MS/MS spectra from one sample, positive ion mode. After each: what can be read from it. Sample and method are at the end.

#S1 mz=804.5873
57.0713 44, 58.0372 24, 71.0848 49 C5H11+, 86.0966 90 C5H12N+, 168.0783 22, 184.0732 845, 185.0754 58, 599.5356 26, 600.5402 23, 621.5211 42, 745.5134 255 C42H75NaO7P+ (C3H9N lost), 746.5139 141, 747.5198 44, 804.5866 999 precursor
What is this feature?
Tentative composition C45H84NNaO7P+. Class: Glycerophospholipids. (p = 0.81). Observed at 6.7 min.

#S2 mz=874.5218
57.0697 88 C4H9+, 60.0802 86 C3H10N+, 69.0683 47, 71.0728 37, 71.0848 36, 85.1013 51 C6H13+, 86.0958 293 C5H12N+, 97.1003 40 C7H13+, 146.9811 137 C2H5NaO4P+, 184.0729 999, 185.0788 35, 389.2310 43, 691.4518 121, 692.4585 138
Best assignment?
Tentative composition C46H78NNaO11P+. (p = 0.63). Observed at 6.8 min.

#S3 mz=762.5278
55.0538 39, 57.0706 27, 60.0812 170 C3H10N+, 69.0688 34, 71.0849 35, 85.1006 24, 86.0959 265 C5H12N+, 124.9998 145 C2H6O4P+, 150.0665 48, 168.0779 363 C5H15NO3P+, 184.0731 999, 185.0757 78
Best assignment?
Probably PS 34:1, C40H76NO10P, as [M+H]+. (p = 0.77). Observed at 6.8 min.

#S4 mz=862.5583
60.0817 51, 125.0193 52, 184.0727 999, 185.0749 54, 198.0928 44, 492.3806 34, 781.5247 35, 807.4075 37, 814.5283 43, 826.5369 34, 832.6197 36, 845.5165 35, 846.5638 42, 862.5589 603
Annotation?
Tentative composition C48H81NO10P+. Class: Glycerophospholipids. (p = 0.74). Observed at 6.9 min.

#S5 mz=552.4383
60.0793 32, 75.0452 24, 85.1014 24, 86.0950 29, 89.0600 36, 104.1063 999 C5H14NO+, 105.1083 44, 124.9986 34, 133.0843 43, 177.1104 37, 201.1213 33, 385.2744 26, 500.3244 24, 552.4379 662 precursor
Annotation?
A weak lead: LPC O-21:0, C29H62NO6P, [M+H]+. This scan alone may not settle the call. (p = 0.56). Observed at 7.0 min.

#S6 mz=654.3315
71.0844 115, 95.0486 101 C6H7O+, 184.0643 92, 383.2247 61, 393.0833 125, 408.2645 69 C23H39NO3P+, 523.7724 55, 525.1796 90 C25H35O8P2+ (C8H19N lost), 551.0125 100, 581.2408 274 C29H43O8P2+ (C4H11N lost), 582.2475 184 C29H44O8P2+•, 637.3049 999 C33H51O8P2+ (NH3 lost), 638.3082 564, 639.3126 156
Best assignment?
Likely formula C33H50O8P2 ([M+NH4]+, ion C33H54NO8P2+). This scan alone may not settle the call. (p = 0.70). Observed at 7.1 min.
Possible structures for C33H50O8P2 [M+NH4]+ (probability): CC(C)(C)c1ccc(OP2(=O)OCC3(CO2)COP(=O)(Oc2ccc(C(C)(C)C)cc2C(C)(C)C)OC3)c(C(C)(C)C)c1 0.29; other 0.71

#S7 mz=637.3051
55.0542 233 C4H7+, 57.0329 301 C3H5O+, 57.0697 999 C4H9+, 69.0694 255 C5H9+, 83.0488 852 C5H7O+, 84.0526 295, 85.0282 228 C4H5O2+, 132.0935 218 C10H12+•, 141.0695 185 C11H9+, 147.1161 325 C11H15+, 227.0451 224 C12H7N2O3+, 239.0458 166, 337.0255 569, 338.0319 166
Identity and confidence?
[M+Na]+ of C23H46N6O13; a weak lead is Neomycin, NCC1OC(OC2C(CO)OC(OC3C(O)C(N)CC(N)C3OC3OC(CN)C(O)C(O)C3N)C2O)C(N)C(O)C1O or something close to it. This scan alone may not settle the call. (p = 0.54). Observed at 7.2 min.
Possible structures for C23H46N6O13 [M+Na]+ (probability): Neomycin, NCC1OC(OC2C(CO)OC(OC3C(O)C(N)CC(N)C3OC3OC(CN)C(O)C(O)C3N)C2O)C(N)C(O)C1O 0.34; other 0.66

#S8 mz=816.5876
57.0698 30 C4H9+, 71.0849 31 C5H11+, 85.1004 17 C6H13+, 86.0957 85 C5H12N+, 146.9816 35 C2H5NaO4P+, 168.0738 8, 184.0731 140, 611.5396 10, 633.5201 49, 634.5231 17, 757.5123 255 C43H75NaO7P+ (C3H9N lost), 758.5178 102, 759.5190 29, 816.5872 999 precursor
Annotation?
Tentative composition C46H84NNaO7P+. Class: Glycerophospholipids. (p = 0.66). Observed at 7.2 min.

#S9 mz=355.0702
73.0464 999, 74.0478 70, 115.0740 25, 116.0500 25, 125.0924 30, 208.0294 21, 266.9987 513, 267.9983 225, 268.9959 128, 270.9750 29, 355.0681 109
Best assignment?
Likely siloxane background ion. (p = 0.95). Observed at 7.4 min.

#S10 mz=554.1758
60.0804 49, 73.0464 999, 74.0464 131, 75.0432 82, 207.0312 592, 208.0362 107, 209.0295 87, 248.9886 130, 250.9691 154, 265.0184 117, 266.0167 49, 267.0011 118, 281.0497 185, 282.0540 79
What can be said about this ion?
Likely siloxane background ion. (p = 0.95). Observed at 7.4 min.

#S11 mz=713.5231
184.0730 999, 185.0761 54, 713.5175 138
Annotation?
A weak lead: SM 34:4;O3, C39H73N2O7P, [M+H]+. (p = 0.64). Observed at 7.5 min.

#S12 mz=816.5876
85.1006 25 C6H13+, 86.0960 81 C5H12N+, 146.9811 51 C2H5NaO4P+, 168.0783 25, 184.0730 307, 185.0759 13, 611.5368 23, 633.5214 30, 634.5233 17, 757.5121 257 C43H75NaO7P+ (C3H9N lost), 758.5162 93, 759.4522 11, 759.5178 37, 816.5873 999 precursor
Annotation?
Tentative composition C46H84NNaO7P+. Class: Glycerophospholipids. (p = 0.66). Observed at 7.8 min.

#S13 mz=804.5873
56.0506 23, 57.0701 27, 60.0815 21, 71.0856 42 C5H11+, 86.0955 90 C5H12N+, 146.9812 52 C2H5NaO4P+, 168.0780 46, 184.0729 999, 185.0776 25, 621.5159 48, 623.5250 21, 745.5140 226 C42H75NaO7P+ (C3H9N lost), 746.5159 150, 804.5873 838 precursor
Identity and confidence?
Tentative composition C45H84NNaO7P+. Class: Glycerophospholipids. (p = 0.81). Observed at 8.2 min.

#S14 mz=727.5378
86.0959 49 C5H12N+, 184.0731 999, 185.0762 39, 669.4849 24, 727.5352 112 precursor
Best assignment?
Tentative composition C40H76N2O7P+. This ion alone may not settle the call. (p = 0.70). Observed at 8.2 min.

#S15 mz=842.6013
57.0705 51 C4H9+, 71.0854 30, 86.0963 253 C5H12N+, 146.9808 154 C2H5NaO4P+, 168.0769 42, 184.0734 999, 185.0777 28, 637.5613 27, 659.5345 60, 660.5351 39, 661.5137 56, 662.5129 35, 783.5258 111 C45H77NaO7P+ (C3H9N lost), 784.5323 72
Which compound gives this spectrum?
Tentative composition C48H86NNaO7P+. (p = 0.51). Observed at 8.5 min.

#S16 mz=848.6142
60.0804 76 C3H10N+, 71.0725 23, 86.0964 268 C5H12N+, 87.0995 21, 121.1001 21, 124.9986 144, 146.9803 26, 166.0615 39, 184.0730 999, 185.0760 106
Annotation?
Tentative composition C47H88NNaO8P+. This ion alone may not settle the call. (p = 0.85). Observed at 8.7 min.

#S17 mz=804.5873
57.0707 36, 86.0962 51 C5H12N+, 146.9804 42, 184.0728 999, 185.0775 24, 621.5237 33, 745.5139 114 C42H75NaO7P+ (C3H9N lost), 746.5165 63, 747.5116 21, 749.5089 26, 790.5673 63 C44H82NNaO7P+ (CH2 lost), 804.5832 715 precursor
Annotation?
Tentative composition C45H84NNaO7P+. Class: Glycerophospholipids. (p = 0.81). Observed at 8.7 min.

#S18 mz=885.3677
60.0807 28, 79.0544 22, 83.0485 72 C5H7O+, 91.0540 241 C7H7+, 92.0572 20, 119.0853 999 C9H11+, 120.0886 113, 147.0132 23, 184.0730 108, 239.0472 23, 377.0533 64, 378.0560 26, 571.1642 22, 572.1665 23
Annotation?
[M+H]+ of C53H58O8P2; best candidate, uncertain: CC(C)(c1ccccc1)c1ccc(OP2(=O)OCC3(CO2)COP(=O)(Oc2ccc(C(C)(C)c4ccccc4)cc2C(C)(C)c2ccccc2)OC3)c(C(C)(C)c2ccccc2)c1. This scan alone may not settle the call. (p = 0.64). Observed at 8.8 min.
Possible structures for C53H58O8P2 [M+H]+ (probability): CC(C)(c1ccccc1)c1ccc(OP2(=O)OCC3(CO2)COP(=O)(Oc2ccc(C(C)(C)c4ccccc4)cc2C(C)(C)c2ccccc2)OC3)c(C(C)(C)c2ccccc2)c1 0.64; other 0.36

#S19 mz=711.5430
60.0805 227 C3H10N+, 61.0829 43, 86.0957 552 C5H12N+, 87.0988 58, 88.1020 29, 98.9836 61 H4O4P+, 104.1070 41 C5H14NO+, 124.9990 368, 126.0016 20, 184.0725 999, 185.0753 117
Best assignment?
A weak lead: SM 35:4;O2, C40H75N2O6P, [M+H]+. This scan alone may not settle the call. (p = 0.56). Observed at 8.8 min.

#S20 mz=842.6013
57.0340 93 C3H5O+, 57.0693 128 C4H9+, 71.0851 103 C5H11+, 77.0375 47 C6H5+, 86.0962 218 C5H12N+, 104.1069 49 C5H14NO+, 146.9821 293 C2H5NaO4P+, 168.0770 48, 184.0736 999, 185.0772 84, 659.5366 79, 660.5403 98, 783.5261 115 C45H77NaO7P+ (C3H9N lost), 784.5319 126
What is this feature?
Tentative composition C48H86NNaO7P+. (p = 0.51). Observed at 9.1 min.

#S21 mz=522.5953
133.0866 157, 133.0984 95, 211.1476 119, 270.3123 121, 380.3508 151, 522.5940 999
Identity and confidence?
Composition C36H76N+; not identified further. This scan alone may not settle the call. Observed at 9.3 min.

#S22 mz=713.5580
56.0491 36, 57.0698 25, 60.0804 41 C3H10N+, 71.0867 21, 86.0964 517 C5H12N+, 87.0995 87, 124.9988 189, 126.0015 23, 184.0727 999, 185.0781 78, 191.1408 21
What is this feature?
Tentative composition C40H78N2O6P+. (p = 0.59). Observed at 9.4 min.

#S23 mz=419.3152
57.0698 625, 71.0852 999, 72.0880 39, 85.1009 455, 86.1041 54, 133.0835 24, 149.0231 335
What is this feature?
Tentative formulas, best first: C26H43O4+ 0.89. Under C26H43O4+: assigned ions: 149.0231 C8H5O3+, 85.1009 C6H13+, 71.0852 C5H11+, 57.0698 C4H9+. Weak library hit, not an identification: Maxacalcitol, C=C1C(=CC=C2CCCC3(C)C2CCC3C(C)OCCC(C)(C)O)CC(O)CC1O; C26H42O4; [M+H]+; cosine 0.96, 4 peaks. Observed at 9.4 min.

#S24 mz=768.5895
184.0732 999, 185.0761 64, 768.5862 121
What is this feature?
Composition C44H83NO7P+; not identified further. Class: Glycerophospholipids. (p = 0.94). Observed at 9.5 min.

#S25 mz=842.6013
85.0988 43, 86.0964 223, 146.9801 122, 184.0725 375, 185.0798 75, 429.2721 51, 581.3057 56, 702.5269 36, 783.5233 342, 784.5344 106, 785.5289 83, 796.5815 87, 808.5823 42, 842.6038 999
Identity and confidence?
Tentative composition C48H86NNaO7P+. Observed at 9.6 min.

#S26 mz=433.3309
57.0696 870 C4H9+, 58.0732 98, 71.0854 765 C5H11+, 85.1013 999 C6H13+, 86.1049 125, 99.1153 137, 149.0224 461 C8H5O3+, 150.0246 31, 167.0328 68, 394.3373 24
Which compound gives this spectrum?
Likely formula C27H44O4 ([M+H]+, ion C27H45O4+). Class: Benzene and substituted derivatives. (p = 0.91). Observed at 9.8 min.
Possible structures for C27H44O4 [M+H]+ (probability): CC(C)CCCCCCCOC(=O)c1ccccc1C(=O)OCCCCCCC(C)C 0.14; 2-O-decyl 1-O-nonyl benzene-1,2-dicarboxylate, CCCCCCCCCCOC(=O)c1ccccc1C(=O)OCCCCCCCCC 0.09; other 0.77

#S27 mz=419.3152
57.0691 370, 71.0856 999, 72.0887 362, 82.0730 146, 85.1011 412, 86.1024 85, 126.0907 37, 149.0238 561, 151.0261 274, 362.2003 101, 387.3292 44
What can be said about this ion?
Low-mass fragments fit 85.1011 C6H13+, 71.0856 C5H11+, 57.0691 C4H9+. No confident formula. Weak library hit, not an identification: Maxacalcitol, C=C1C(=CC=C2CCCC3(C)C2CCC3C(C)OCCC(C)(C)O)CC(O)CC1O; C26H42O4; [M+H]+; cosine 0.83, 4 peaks. Observed at 10.2 min.

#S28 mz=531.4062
73.0275 644 C3H5O2+, 83.0836 131, 85.1001 108 C6H13+, 97.1015 282 C7H13+, 105.0003 999 C3H5O2S+, 111.1167 193 C8H15+, 123.0084 147, 133.0292 94 C8H5O2+, 147.0461 131, 149.0963 152 C10H13O+, 167.1753 137, 169.1958 152 C12H25+, 292.1971 89, 346.2065 115
Annotation?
[M+H]+ of C30H58O5S; a weak lead is CCCCCCCCCCCCOC(=O)CCSCCC(=O)OCCCCCCC(O)CCCCC or something close to it. Class: Carboxylic acids and derivatives. (p = 0.64). Observed at 10.2 min.
Possible structures for C30H58O5S [M+H]+ (probability): Didodecyl 3,3'-sulphinylbispropionate, CCCCCCCCCCCCOC(=O)CC[S+]([O-])CCC(=O)OCCCCCCCCCCCC 0.30; CCCCCCCCCCCCOC(=O)CCSCCC(=O)OCCCCCCC(O)CCCCC 0.19; other 0.51

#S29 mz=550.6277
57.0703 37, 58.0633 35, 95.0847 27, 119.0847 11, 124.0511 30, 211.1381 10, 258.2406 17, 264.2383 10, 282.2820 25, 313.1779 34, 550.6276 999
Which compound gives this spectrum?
Tentative composition C38H80N+. Observed at 10.3 min.

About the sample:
Organism or sample type: Tunicata
Instrument: 6545 Q-TOF LC/MS
Preparation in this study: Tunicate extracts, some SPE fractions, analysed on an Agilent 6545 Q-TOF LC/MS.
Material: tunicate
Method: Agilent 6545 Q-TOF LC/MS
Data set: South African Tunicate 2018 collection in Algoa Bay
